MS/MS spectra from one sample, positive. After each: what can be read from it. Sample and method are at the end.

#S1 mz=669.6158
* 369.3513	100.0 C27H45+
* 669.6229	20.9 C45H81O3+ precursor
* 634.5852	15.8
* 301.2172	10.6 C20H29O2+
* 161.1331	4.7 C12H17+
* 367.3343	4.4 C27H43+
* 647.4589	4.1
* 147.1159	3.4
* 243.2123	2.8
* 287.2706	2.8
* 370.3449	2.7
* 633.5658	2.5
* 257.2278	2.4
* 175.1447	2.3
* 215.1817	2.3
* 219.2092	2.3
* 247.2459	2.2
* 189.1674	2.2
-> Best ion formula, uncertain: C45H81O3+. Retention 534 s.
Structure candidates for C45H80O3 [M+H]+, most likely first: CCCCCCC(O)CCCCCCCCCCC(=O)OC1CCC2(C)C(=CCC3C2CCC2(C)C(C(C)CCCC(C)C)CCC32)C1 34% | CC(C)CCCC(C)C1CCC2C3CC=C4CC(OC(=O)CCCCCCCCCCCCCCCCCO)CCC4(C)C3CCC12C 6% | CCCCCCCCCCCCCCCCCOC(=O)OC1CCC2(C)C(=CCC3C2CCC2(C)C(C(C)CCCC(C)C)CCC32)C1 5% | none of these 55%

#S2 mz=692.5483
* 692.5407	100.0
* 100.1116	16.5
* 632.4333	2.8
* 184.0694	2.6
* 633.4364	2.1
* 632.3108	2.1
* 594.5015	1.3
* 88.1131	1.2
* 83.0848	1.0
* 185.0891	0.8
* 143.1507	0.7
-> Low-mass fragments fit 100.1116 C6H14N+, 88.1131 C5H14N+, 83.0848 C6H11+. No confident formula. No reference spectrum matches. Retention 298 s.

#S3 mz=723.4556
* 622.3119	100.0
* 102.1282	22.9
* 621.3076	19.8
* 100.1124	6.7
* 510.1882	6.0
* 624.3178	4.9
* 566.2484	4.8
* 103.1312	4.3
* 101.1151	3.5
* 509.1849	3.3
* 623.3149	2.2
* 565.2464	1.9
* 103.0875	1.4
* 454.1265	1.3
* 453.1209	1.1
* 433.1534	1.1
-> Low-mass fragments fit 102.1282 C6H16N+, 100.1124 C6H14N+. No confident formula. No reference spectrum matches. Retention 280 s.

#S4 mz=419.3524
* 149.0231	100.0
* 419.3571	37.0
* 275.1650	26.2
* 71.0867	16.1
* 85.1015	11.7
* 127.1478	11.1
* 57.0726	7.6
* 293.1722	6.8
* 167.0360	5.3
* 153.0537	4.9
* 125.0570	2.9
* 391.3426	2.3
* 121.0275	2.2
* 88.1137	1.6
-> Best ion formula, uncertain: C27H47O3+. The call may need more than this one scan. Retention 294 s.

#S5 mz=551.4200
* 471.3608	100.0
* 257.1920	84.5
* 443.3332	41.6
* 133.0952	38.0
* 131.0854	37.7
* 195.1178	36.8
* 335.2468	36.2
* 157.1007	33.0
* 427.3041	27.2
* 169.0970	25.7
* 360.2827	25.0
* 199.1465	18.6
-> Low-mass fragments fit 157.1007 C12H13+, 131.0854 C10H11+. No confident formula. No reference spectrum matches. Retention 446 s.

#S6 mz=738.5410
* 738.5390	100.0 C40H78NNaO7P+ precursor
* 597.4850	19.5
* 679.4644	16.2 C37H69NaO7P+ (C3H9N lost)
* 555.4741	3.1
* 533.4937	1.9
* 549.4888	1.7
* 184.0728	1.3
* 313.2728	1.2 C19H37O3+
* 736.1826	0.8
* 725.5576	0.8
* 146.9808	0.6
-> Ion C40H78NNaO7P+, likely [M+Na]+ of C40H78NO7P; structure open. Retention 360 s.

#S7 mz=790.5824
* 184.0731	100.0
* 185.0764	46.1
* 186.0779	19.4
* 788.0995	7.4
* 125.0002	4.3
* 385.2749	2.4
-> Best ion formula, uncertain: C42H82N2O9P+. What was isolated is the M+1 isotope of that ion. Retention 437 s.

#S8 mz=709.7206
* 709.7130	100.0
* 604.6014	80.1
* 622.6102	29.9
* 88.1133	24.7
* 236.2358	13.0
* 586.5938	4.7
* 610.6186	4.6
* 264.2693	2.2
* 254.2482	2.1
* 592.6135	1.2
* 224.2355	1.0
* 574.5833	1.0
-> Low-mass fragments fit 88.1133 C5H14N+. Formula candidates: C45H93N2O3+ 0.08. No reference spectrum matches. Retention 508 s.

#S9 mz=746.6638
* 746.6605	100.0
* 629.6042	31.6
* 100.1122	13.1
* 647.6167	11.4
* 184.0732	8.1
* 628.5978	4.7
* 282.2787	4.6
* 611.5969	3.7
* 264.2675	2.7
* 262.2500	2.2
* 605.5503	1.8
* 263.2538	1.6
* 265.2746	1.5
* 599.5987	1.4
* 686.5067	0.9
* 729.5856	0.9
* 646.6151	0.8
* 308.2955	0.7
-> Formula candidates: C47H88NO5+ 0.56. Assuming C47H88NO5+: fragment formulas: 647.6167 C46H79O+, 611.5969 C39H79O4+, 605.5503 C39H73O4+, 599.5987 C38H79O4+, 282.2787 C18H36NO+, 264.2675 C18H34N+. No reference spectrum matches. Retention 488 s.

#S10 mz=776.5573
* 776.5575	100.0 C45H79NO7P+ precursor
* 385.2740	48.3
* 392.2926	25.9
* 635.5387	15.1
* 508.2825	3.5 C27H43NO6P+
* 758.5449	2.2 C45H77NO6P+ (H2O lost)
* 307.2990	1.9
* 294.3141	1.5
* 184.0727	1.0
* 466.3293	0.8
* 774.0770	0.6
* 354.2800	0.6
-> A weak lead: PE O-40:7, C45H78NO7P, [M+H]+. Retention 429 s.

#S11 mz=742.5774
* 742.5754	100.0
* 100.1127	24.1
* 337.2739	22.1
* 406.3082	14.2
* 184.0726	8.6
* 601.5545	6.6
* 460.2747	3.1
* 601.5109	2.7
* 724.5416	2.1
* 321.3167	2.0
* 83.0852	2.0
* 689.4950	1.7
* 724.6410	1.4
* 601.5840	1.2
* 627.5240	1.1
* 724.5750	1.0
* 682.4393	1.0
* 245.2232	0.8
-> Low-mass fragments fit 100.1127 C6H14N+, 83.0852 C6H11+. No confident formula. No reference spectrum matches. Retention 455 s.

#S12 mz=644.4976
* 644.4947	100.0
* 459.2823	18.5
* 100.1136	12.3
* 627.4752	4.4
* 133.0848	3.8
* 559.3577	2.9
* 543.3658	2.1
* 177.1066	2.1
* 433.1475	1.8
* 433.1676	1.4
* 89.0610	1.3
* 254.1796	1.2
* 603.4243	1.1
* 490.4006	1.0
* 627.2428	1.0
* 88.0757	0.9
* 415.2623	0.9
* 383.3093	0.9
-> Composition C32H70NO11+; not identified further. A better scan would help confirm this. Retention 231 s.

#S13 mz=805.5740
* 805.5729	100.0 C42H82N2O10P+ precursor
* 502.3271	11.8
* 506.3611	9.1 C26H53NO6P+
* 184.0748	5.0
* 663.4372	4.6 C33H64N2O9P+ (C9H18O lost)
* 603.5354	3.4
* 765.4688	2.1
* 786.5945	1.6
* 603.5127	1.2
* 447.2982	1.1
* 504.3226	1.1
* 761.4420	1.1
* 185.0760	1.0
* 664.2595	0.8
* 788.5613	0.7
* 718.5237	0.7
* 718.5781	0.7 C40H81NO7P+ (C2HNO3 lost)
* 776.0180	0.6
-> Best ion formula, uncertain: C42H82N2O10P+. This ion alone may not settle the call. Retention 409 s.

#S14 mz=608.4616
* 608.4655	100.0 C32H67NO7P+ precursor
* 184.0733	35.9 C5H15NO4P+
* 591.3545	4.5
* 548.3782	4.4
* 590.4612	2.8
* 590.4174	2.3
* 509.2887	2.1
* 100.1138	1.3
* 548.3567	1.1
* 86.0997	1.1
* 125.0020	0.8
-> A weak lead: LPC 24:0, C32H66NO7P, [M+H]+. Retention 295 s.

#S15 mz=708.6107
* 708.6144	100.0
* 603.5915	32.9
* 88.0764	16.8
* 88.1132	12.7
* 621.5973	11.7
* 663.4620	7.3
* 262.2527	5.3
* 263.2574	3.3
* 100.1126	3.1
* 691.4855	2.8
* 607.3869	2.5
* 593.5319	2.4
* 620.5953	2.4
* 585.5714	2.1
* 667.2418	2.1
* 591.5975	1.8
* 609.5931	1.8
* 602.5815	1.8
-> Low-mass fragments fit 100.1126 C6H14N+, 88.1132 C5H14N+, 88.0764 C4H10NO+. No confident formula. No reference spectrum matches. Retention 483 s.

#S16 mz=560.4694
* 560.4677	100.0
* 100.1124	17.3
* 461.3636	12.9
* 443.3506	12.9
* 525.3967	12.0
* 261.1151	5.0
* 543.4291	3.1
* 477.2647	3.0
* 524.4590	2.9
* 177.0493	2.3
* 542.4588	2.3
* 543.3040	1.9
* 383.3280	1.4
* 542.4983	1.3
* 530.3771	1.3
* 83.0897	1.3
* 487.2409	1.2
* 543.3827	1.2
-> Mass differences fit H2O to 542.4588. Formula candidates: C35H62NO4+ 0.76. The first would be C35H61NO4 as [M+H]+. Assuming C35H62NO4+: main product ions: 542.4588 C35H60NO3+, 461.3636 C29H49O4+, 443.3506 C29H47O3+, 100.1124 C6H14N+. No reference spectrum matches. Retention 261 s.

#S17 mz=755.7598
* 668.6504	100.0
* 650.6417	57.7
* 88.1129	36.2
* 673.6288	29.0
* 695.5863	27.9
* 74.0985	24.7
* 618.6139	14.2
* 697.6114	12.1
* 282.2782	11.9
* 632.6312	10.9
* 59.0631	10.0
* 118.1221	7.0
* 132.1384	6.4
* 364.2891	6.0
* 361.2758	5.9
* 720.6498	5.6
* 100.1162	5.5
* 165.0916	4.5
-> Low-mass fragments fit 132.1384 C7H18NO+, 118.1221 C6H16NO+, 88.1129 C5H14N+. No confident formula. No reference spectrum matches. Retention 520 s.

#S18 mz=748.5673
* 184.0726	100.0 C5H15NO4P+
* 607.5081	32.5
* 690.5399	27.6 C42H75O5P+•
* 386.2751	21.5
* 387.2802	18.3
* 385.2717	11.3
* 364.2494	8.4
* 362.2445	7.7 C18H37NO4P+
* 649.3782	7.2
* 546.5321	6.0
* 124.9964	5.0
* 719.0341	4.6
* 690.5713	4.5
* 607.4566	4.3
-> A weak lead: PC O-36:5, C44H80NO7P, [M+H-H2O]+. A better scan would help confirm this. Retention 360 s.

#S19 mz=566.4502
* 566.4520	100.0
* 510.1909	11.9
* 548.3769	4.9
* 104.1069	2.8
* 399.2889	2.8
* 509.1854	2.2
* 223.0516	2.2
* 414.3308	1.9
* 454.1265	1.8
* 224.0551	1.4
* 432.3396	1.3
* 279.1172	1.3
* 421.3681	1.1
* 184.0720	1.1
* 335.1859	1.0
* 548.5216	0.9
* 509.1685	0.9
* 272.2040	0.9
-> Best ion formula, uncertain: C30H65NO6P+. Retention 276 s.

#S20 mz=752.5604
* 752.5623	100.0 C43H79NO7P+ precursor
* 184.0730	15.6 C5H15NO4P+
* 693.4981	10.4
* 569.5102	5.8
* 611.4910	1.0
* 568.5013	0.9
* 692.4921	0.6
* 750.1636	0.5
-> Best ion formula, uncertain: C43H79NO7P+. Retention 355 s.

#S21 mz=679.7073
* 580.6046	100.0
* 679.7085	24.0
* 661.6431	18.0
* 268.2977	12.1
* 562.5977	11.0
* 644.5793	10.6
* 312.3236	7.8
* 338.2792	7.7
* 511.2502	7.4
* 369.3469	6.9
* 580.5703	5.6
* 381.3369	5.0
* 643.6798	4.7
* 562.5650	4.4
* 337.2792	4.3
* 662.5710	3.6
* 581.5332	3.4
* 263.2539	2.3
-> Formula candidates: C44H91N2O2+ 0.09. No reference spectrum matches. Retention 508 s.

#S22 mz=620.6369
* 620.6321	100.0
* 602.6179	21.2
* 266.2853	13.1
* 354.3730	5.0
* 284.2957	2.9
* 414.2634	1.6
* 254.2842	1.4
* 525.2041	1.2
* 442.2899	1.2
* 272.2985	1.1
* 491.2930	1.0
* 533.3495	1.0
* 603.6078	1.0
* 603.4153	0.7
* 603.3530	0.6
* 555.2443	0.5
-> Composition C41H82NO2+; not identified further. A better scan would help confirm this. Retention 529 s.

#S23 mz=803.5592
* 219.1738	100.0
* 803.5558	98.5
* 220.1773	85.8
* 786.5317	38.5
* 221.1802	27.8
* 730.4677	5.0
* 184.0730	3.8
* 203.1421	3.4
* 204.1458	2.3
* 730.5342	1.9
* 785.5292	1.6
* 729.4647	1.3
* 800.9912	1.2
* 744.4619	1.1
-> [M+NH4]+ of C48H69N3O6; best candidate, uncertain: Irganox 3114, CC(C)(C)c1cc(Cn2c(=O)n(Cc3cc(C(C)(C)C)c(O)c(C(C)(C)C)c3)c(=O)n(Cc3cc(C(C)(C)C)c(O)c(C(C)(C)C)c3)c2=O)cc(C(C)(C)C)c1O. What was isolated is the M+2 isotope of that ion. Retention 335 s.

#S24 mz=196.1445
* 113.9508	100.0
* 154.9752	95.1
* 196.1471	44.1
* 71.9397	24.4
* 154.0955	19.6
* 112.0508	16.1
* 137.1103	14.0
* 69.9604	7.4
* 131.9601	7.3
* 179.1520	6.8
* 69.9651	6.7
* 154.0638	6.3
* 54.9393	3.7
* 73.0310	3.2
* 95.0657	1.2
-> Best ion formula, uncertain: C10H18N3O+. This ion alone may not settle the call. Much of the strong signal is not assigned to this ion. Retention 510 s.

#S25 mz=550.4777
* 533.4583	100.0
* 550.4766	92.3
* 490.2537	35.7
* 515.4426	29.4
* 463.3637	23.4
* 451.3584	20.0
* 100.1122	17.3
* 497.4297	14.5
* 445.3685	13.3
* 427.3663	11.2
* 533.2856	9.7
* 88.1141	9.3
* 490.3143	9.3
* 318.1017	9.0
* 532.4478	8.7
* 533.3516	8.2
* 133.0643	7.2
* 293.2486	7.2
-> Mass differences fit H2O + NH3 to 515.4426. Low-mass fragments fit 100.1122 C6H14N+. No confident formula. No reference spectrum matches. Retention 215 s.

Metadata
Organism: Homo sapiens
Method: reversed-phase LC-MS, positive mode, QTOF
Material: plasma
Clinical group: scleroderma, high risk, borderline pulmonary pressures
Treatment: rest
Study: Metabolomics Workbench ST000763 - GNPS - Untargeted metabolomics and lipidomics of scleroderma PAH discovery cohort
